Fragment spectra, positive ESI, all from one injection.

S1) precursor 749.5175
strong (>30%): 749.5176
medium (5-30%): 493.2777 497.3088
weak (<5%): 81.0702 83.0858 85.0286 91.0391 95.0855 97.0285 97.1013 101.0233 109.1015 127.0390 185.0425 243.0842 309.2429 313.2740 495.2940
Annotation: Tentative composition C38H73N2O12+. This scan alone may not settle the call. Elutes at 636 s.
Assigned peaks: m/z 749.5176 C38H73N2O12+ precursor | m/z 497.3088 C22H45N2O10+ | m/z 493.2777 C22H41N2O10+ | m/z 313.2740 C19H37O3+ | m/z 309.2429 C19H33O3+ | m/z 127.0390 C6H7O3+ | m/z 109.1015 C8H13+ | m/z 101.0233 C4H5O3+ | m/z 97.1013 C7H13+ | m/z 97.0285 C5H5O2+ | m/z 95.0855 C7H11+ | m/z 91.0391 C3H7O3+ | m/z 85.0286 C4H5O2+ | m/z 83.0858 C6H11+ | m/z 81.0702 C6H9+

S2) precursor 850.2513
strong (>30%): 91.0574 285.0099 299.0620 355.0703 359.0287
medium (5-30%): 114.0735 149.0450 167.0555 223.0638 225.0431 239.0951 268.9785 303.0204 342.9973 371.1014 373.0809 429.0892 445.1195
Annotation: Likely siloxane background ion. Elutes at 648 s.

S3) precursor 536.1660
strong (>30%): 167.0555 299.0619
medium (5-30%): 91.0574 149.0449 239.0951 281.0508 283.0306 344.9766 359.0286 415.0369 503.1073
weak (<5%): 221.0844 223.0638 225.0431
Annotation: Likely siloxane background ion. Elutes at 652 s.

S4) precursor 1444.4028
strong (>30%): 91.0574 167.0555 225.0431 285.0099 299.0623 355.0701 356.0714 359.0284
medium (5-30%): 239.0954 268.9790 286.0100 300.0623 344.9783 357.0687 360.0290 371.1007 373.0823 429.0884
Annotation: Likely siloxane background ion. Elutes at 653 s.

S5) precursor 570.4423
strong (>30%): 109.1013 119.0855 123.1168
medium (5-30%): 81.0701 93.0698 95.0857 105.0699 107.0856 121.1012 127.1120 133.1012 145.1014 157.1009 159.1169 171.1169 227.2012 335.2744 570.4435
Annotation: Low-mass fragments fit 171.1169 C13H15+, 159.1169 C12H15+, 157.1009 C12H13+, 145.1014 C11H13+, 133.1012 C10H13+, 127.1120 C8H15O+, 123.1168 C9H15+, 121.1012 C9H13+, 119.0855 C9H11+, 109.1013 C8H13+, 107.0856 C8H11+, 105.0699 C8H9+, 95.0857 C7H11+, 93.0698 C7H9+, 81.0701 C6H9+. Tentative formulas, best first: C38H56N3O+ (96% of fragment height). Elutes at 659 s.

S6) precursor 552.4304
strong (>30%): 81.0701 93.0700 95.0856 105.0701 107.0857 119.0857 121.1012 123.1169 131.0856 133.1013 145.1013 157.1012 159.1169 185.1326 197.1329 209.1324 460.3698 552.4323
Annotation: Low-mass fragments fit 159.1169 C12H15+, 157.1012 C12H13+, 145.1013 C11H13+, 133.1013 C10H13+, 131.0856 C10H11+, 123.1169 C9H15+, 121.1012 C9H13+, 119.0857 C9H11+, 107.0857 C8H11+, 105.0701 C8H9+, 95.0856 C7H11+, 93.0700 C7H9+, 81.0701 C6H9+. Elutes at 667 s.

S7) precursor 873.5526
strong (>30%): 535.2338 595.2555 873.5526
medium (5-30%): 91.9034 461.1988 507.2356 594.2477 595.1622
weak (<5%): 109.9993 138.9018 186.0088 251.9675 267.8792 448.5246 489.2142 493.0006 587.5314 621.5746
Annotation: Ion C54H73N4O6+, likely [M+H]+ of C54H72N4O6; structure open. Elutes at 669 s.
Assigned peaks: m/z 873.5526 C54H73N4O6+ precursor | m/z 595.2555 C34H35N4O6+ | m/z 594.2477 C34H34N4O6+• | m/z 535.2338 C32H31N4O4+ | m/z 461.1988 C29H25N4O2+
Possible structures for C54H72N4O6 [M+H]+ (probability): CCC1=C(C)c2cc3[nH]c(cc4nc(c5c6[nH]c(cc1n2)c(C)c6C(=O)C5C(=O)OC)C(CCC(=O)OCC=C(C)CCCC(C)CCCC(C)CCCC(C)C)C4C)c(C)c3C=O, p=0.30 | C=CC1=C(C)C2=NC1=CC1=NC(=CC3=C(C)C4=C(O)C(O)(C(=O)OC)C(=C5NC(=C2)CC5CCC(=O)OCC=C(C)CCCC(C)CCCC(C)CCCC(C)C)C4=N3)C(CC)=C1C, p=0.05 | something else, p=0.65

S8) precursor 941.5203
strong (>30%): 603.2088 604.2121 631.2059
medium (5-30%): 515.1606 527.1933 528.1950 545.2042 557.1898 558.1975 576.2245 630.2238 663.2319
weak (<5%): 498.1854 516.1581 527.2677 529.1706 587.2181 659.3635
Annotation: Tentative composition C47H77N2O17+. This scan alone may not settle the call. Elutes at 672 s.

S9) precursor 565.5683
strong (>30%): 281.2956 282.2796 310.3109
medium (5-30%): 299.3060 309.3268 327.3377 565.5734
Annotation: Likely N-[2-(hexadecanoylamino)ethyl]octadecanamide, CCCCCCCCCCCCCCCCCC(=O)NCCNC(=O)CCCCCCCCCCCCCCC or a close isomer (C36H72N2O2, [M+H]+). Elutes at 677 s.
Assigned peaks: m/z 565.5734 C36H73N2O2+ precursor | m/z 327.3377 C20H43N2O+ | m/z 310.3109 C20H40NO+ | m/z 309.3268 C20H41N2+ | m/z 299.3060 C18H39N2O+ | m/z 282.2796 C18H36NO+ | m/z 281.2956 C18H37N2+
Possible structures for C36H72N2O2 [M+H]+ (probability): N-[2-(hexadecanoylamino)ethyl]octadecanamide, CCCCCCCCCCCCCCCCCC(=O)NCCNC(=O)CCCCCCCCCCCCCCC, p=0.73 | something else, p=0.27

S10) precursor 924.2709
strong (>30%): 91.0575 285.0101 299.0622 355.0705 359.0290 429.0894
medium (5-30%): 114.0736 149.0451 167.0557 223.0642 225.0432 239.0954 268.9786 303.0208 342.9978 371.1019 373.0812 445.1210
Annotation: Likely siloxane background ion. Elutes at 684 s.

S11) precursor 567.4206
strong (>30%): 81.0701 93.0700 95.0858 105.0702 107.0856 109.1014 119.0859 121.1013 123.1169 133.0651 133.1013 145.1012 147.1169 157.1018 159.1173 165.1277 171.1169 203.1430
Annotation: Tentatively 4'-hydroxyechinenone, CC(C=CC=C(C)C=CC1=C(C)C(=O)CCC1(C)C)=CC=CC=C(C)C=CC=C(C)C=CC1=C(C)C(O)CCC1(C)C or a related isomer (C40H54O2, [M+H]+). Class: Prenol lipids. Elutes at 685 s.
Assigned peaks: m/z 203.1430 C14H19O+ | m/z 171.1169 C13H15+ | m/z 165.1277 C11H17O+ | m/z 159.1173 C12H15+ | m/z 157.1018 C12H13+ | m/z 147.1169 C11H15+ | m/z 145.1012 C11H13+ | m/z 133.1013 C10H13+ | m/z 133.0651 C9H9O+ | m/z 123.1169 C9H15+ | m/z 121.1013 C9H13+ | m/z 119.0859 C9H11+ | m/z 109.1014 C8H13+ | m/z 107.0856 C8H11+ | m/z 105.0702 C8H9+ | m/z 95.0858 C7H11+ | m/z 93.0700 C7H9+ | m/z 81.0701 C6H9+
Possible structures for C40H54O2 [M+H]+ (probability): 3'-Hydroxyechinenone, CC(C=CC=C(C)C=CC1=C(C)CC(O)CC1(C)C)=CC=CC=C(C)C=CC=C(C)C=CC1=C(C)C(=O)CCC1(C)C, p=0.17 | 4'-hydroxyechinenone, CC(C=CC=C(C)C=CC1=C(C)C(=O)CCC1(C)C)=CC=CC=C(C)C=CC=C(C)C=CC1=C(C)C(O)CCC1(C)C, p=0.10 | CC(C=CC=C(C)C=CC1=C(C)C(=O)CCC1(C)C)=CC=CC=C(C)C=CC=C(C)C=CC1=C(C)CCC(O)C1(C)C, p=0.04 | something else, p=0.69

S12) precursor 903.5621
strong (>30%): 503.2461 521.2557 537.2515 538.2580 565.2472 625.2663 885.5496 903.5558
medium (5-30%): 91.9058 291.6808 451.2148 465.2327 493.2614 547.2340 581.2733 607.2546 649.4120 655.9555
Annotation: Ion C55H75N4O7+, likely [M+H]+ of C55H74N4O7; structure open. Class: Tetrapyrroles and derivatives. Elutes at 688 s.
Assigned peaks: m/z 903.5558 C55H75N4O7+ precursor | m/z 625.2663 C35H37N4O7+ | m/z 607.2546 C35H35N4O6+ | m/z 547.2340 C33H31N4O4+ | m/z 537.2515 C32H33N4O4+ | m/z 493.2614 C31H33N4O2+ | m/z 465.2327 C34H29N2+
Possible structures for C55H74N4O7 [M+H]+ (probability): C=Cc1c(C)c2cc3nc(c4c5nc(cc6[nH]c(cc1[nH]2)c(C)c6CC)C(C)=C5C(=O)OC4(O)C(=O)OC)C(CCC(=O)OCC=C(C)CCCC(C)CCCC(C)CCCC(C)C)C3C, p=0.36 | something else, p=0.64

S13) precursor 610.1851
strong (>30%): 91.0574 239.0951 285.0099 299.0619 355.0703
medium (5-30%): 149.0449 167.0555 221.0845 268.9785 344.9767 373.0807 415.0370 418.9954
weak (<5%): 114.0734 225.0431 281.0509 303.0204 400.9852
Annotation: Likely siloxane background ion. Elutes at 690 s.

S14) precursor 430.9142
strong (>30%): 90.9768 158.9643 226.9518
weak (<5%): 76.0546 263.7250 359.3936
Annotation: Probably not a sample metabolite as such: salt cluster ion, C6H6O12Na7+. Elutes at 697 s.

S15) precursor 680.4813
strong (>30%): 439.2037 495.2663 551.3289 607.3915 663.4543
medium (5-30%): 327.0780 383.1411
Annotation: [M+NH4]+ of C42H63O4P, probably Tris(2,4-di-tert-butylphenyl)phosphate, CC(C)(C)c1ccc(OP(=O)(Oc2ccc(C(C)(C)C)cc2C(C)(C)C)Oc2ccc(C(C)(C)C)cc2C(C)(C)C)c(C(C)(C)C)c1. Elutes at 708 s.
Assigned peaks: m/z 663.4543 C42H64O4P+ loss of NH3 | m/z 607.3915 C38H56O4P+ loss of C4H11N | m/z 551.3289 C34H48O4P+ | m/z 495.2663 C30H40O4P+ | m/z 439.2037 C26H32O4P+ | m/z 383.1411 C22H24O4P+ | m/z 327.0780 C18H16O4P+
Possible structures for C42H63O4P [M+NH4]+ (probability): Tris(2,4-di-tert-butylphenyl)phosphate, CC(C)(C)c1ccc(OP(=O)(Oc2ccc(C(C)(C)C)cc2C(C)(C)C)Oc2ccc(C(C)(C)C)cc2C(C)(C)C)c(C(C)(C)C)c1, p=0.84 | something else, p=0.16

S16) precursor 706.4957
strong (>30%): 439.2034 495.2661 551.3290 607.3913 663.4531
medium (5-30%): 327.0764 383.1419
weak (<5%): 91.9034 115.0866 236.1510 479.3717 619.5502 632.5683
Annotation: Tentative formulas, best first: C46H64N3O3+ (77% of fragment height). Elutes at 709 s.

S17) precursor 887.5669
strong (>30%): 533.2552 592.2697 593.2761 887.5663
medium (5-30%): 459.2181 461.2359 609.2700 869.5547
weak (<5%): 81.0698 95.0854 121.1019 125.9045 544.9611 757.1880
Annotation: Tentative composition C55H75N4O6+. Elutes at 713 s.
Assigned peaks: m/z 887.5663 C55H75N4O6+ precursor | m/z 609.2700 C35H37N4O6+ | m/z 593.2761 C35H37N4O5+ | m/z 592.2697 C37H38NO6+ | m/z 533.2552 C33H33N4O3+ | m/z 95.0854 C7H11+

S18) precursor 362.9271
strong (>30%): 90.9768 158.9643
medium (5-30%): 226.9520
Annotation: Likely inorganic or metal-containing ion. Elutes at 717 s.

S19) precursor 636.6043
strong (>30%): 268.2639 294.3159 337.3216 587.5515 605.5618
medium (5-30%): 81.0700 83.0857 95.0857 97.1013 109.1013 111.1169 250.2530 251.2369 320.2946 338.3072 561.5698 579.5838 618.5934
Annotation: Losses from the precursor: H2O to 618.5934, CH5N to 605.5618. Tentative formulas, best first: C39H78N3O3+ (94% of fragment height). If right, neutral C39H77N3O3, [M+H]+. Assuming C39H78N3O3+: assigned ions: 618.5934 C39H76N3O2+, 605.5618 C38H73N2O3+, 587.5515 C38H71N2O2+, 579.5838 C37H75N2O2+, 338.3072 C21H40NO2+, 337.3216 C21H41N2O+, 320.2946 C21H38NO+, 294.3159 C20H40N+, 268.2639 C17H34NO+, 251.2369 C17H31O+, 250.2530 C17H32N+, 111.1169 C8H15+, 109.1013 C8H13+, 97.1013 C7H13+, 95.0857 C7H11+, 83.0857 C6H11+, 81.0700 C6H9+. Elutes at 718 s.

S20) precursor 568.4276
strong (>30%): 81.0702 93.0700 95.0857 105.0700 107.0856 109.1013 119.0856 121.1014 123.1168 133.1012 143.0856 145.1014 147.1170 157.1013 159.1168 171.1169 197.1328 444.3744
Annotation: Low-mass fragments fit 171.1169 C13H15+, 159.1168 C12H15+, 157.1013 C12H13+, 147.1170 C11H15+, 145.1014 C11H13+, 143.0856 C11H11+, 133.1012 C10H13+, 123.1168 C9H15+, 121.1014 C9H13+, 119.0856 C9H11+, 109.1013 C8H13+, 107.0856 C8H11+, 105.0700 C8H9+, 95.0857 C7H11+, 93.0700 C7H9+, 81.0702 C6H9+. Tentative formulas, best first: C38H54N3O+ (100% of fragment height). Elutes at 718 s.

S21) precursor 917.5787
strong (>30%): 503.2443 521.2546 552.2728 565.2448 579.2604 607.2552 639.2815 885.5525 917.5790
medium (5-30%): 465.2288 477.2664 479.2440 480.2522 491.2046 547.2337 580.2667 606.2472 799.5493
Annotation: Tentative composition C56H77N4O7+. Elutes at 721 s.
Assigned peaks: m/z 917.5790 C56H77N4O7+ precursor | m/z 885.5525 C55H73N4O6+ loss of CH4O | m/z 639.2815 C36H39N4O7+ | m/z 607.2552 C35H35N4O6+ | m/z 579.2604 C34H35N4O5+ | m/z 565.2448 C33H33N4O5+ | m/z 547.2337 C33H31N4O4+ | m/z 477.2664 C31H33N4O+
Possible structures for C56H76N4O7 [M+H]+ (probability): C=Cc1c(C)c2cc3nc(c4c5nc(cc6[nH]c(cc1[nH]2)c(C)c6CC)C(C)=C5C(=O)OC4(OC)C(=O)OC)C(CCC(=O)OCC=C(C)CCCC(C)CCCC(C)CCCC(C)C)C3C, p=0.27 | C=Cc1c2[nH]c(c1C)C=C1N=C(C(=C(O)C(=O)OC)C3=NC(=CC4=NC(=C2)C(C)=C4CC)C(C)=C3C(=O)OC)C(CCC(=O)OCC=C(C)CCCC(C)CCCC(C)CCCC(C)C)C1C, p=0.04 | something else, p=0.69

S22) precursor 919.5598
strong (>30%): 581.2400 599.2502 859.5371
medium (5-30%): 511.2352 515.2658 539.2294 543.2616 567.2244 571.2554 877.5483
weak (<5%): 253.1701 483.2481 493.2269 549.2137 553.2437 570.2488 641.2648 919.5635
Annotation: Tentative composition C55H75N4O8+. Elutes at 724 s.
Assigned peaks: m/z 919.5635 C55H75N4O8+ precursor | m/z 877.5483 C53H73N4O7+ loss of C2H2O | m/z 859.5371 C53H71N4O6+ loss of C2H4O2 | m/z 599.2502 C33H35N4O7+ | m/z 581.2400 C33H33N4O6+ | m/z 571.2554 C32H35N4O6+ | m/z 570.2488 C34H36NO7+ | m/z 567.2244 C32H31N4O6+ | m/z 553.2437 C32H33N4O5+ | m/z 549.2137 C32H29N4O5+ | m/z 543.2616 C31H35N4O5+ | m/z 539.2294 C31H31N4O5+ | m/z 253.1701 C17H21N2+

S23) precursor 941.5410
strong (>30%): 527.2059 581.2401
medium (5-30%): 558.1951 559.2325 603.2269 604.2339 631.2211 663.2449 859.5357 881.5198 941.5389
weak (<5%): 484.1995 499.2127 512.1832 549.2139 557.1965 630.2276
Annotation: Tentative composition C55H74N4NaO8+. This ion alone may not settle the call. Elutes at 725 s.
Assigned peaks: m/z 941.5389 C55H74N4NaO8+ precursor | m/z 881.5198 C53H70N4NaO6+ loss of C2H4O2 | m/z 604.2339 C37H34NO7+

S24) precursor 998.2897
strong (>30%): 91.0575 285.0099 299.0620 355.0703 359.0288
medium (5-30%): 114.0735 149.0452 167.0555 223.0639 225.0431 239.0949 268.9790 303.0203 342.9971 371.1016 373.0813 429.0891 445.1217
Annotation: Likely siloxane background ion. Elutes at 734 s.

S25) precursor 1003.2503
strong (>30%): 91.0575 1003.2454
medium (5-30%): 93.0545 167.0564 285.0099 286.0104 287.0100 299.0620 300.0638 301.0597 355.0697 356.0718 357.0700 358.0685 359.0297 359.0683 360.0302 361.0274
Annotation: Low-mass fragments fit 167.0564 C6H7N4O2+, 93.0545 C3H9O3+. Elutes at 734 s.

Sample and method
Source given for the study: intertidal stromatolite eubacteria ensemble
MS platform: Q Exactive
Preparation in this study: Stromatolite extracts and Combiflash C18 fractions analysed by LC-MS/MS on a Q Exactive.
Material: stromatolite
Flag: 1
Setting: intertidal pool
Dataset: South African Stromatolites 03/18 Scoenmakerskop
